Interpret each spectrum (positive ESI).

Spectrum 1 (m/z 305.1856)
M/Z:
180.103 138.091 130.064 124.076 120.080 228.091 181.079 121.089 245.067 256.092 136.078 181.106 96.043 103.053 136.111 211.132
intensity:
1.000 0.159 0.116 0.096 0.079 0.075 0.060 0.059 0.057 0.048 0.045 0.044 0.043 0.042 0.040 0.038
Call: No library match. Tentative formulas, best first: C17H25N2O3+, score 0.21. Small ions: 124.076 C7H10NO+. Observed at 249 s.

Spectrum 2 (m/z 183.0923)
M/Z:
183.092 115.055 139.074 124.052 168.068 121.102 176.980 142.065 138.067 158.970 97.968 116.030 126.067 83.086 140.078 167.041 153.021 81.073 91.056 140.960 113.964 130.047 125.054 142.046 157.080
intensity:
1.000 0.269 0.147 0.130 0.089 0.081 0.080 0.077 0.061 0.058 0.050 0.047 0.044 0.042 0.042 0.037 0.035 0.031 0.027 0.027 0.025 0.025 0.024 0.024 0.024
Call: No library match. No formula scored well. Small ions: 142.065 C10H8N+. Observed at 221 s.

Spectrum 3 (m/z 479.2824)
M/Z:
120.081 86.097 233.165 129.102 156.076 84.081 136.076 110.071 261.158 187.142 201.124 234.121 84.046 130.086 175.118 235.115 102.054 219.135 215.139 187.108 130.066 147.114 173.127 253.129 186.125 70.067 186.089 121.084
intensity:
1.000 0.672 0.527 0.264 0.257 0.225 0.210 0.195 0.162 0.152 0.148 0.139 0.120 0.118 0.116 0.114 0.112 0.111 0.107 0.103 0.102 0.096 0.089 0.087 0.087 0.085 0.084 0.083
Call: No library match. No formula scored well. Small ions: 129.102 C6H13N2O+, 120.081 C8H10N+, 86.097 C5H12N+. Observed at 234 s.

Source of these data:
Sample origin: Mus musculus
Mass spectrometer: maXis
Preparation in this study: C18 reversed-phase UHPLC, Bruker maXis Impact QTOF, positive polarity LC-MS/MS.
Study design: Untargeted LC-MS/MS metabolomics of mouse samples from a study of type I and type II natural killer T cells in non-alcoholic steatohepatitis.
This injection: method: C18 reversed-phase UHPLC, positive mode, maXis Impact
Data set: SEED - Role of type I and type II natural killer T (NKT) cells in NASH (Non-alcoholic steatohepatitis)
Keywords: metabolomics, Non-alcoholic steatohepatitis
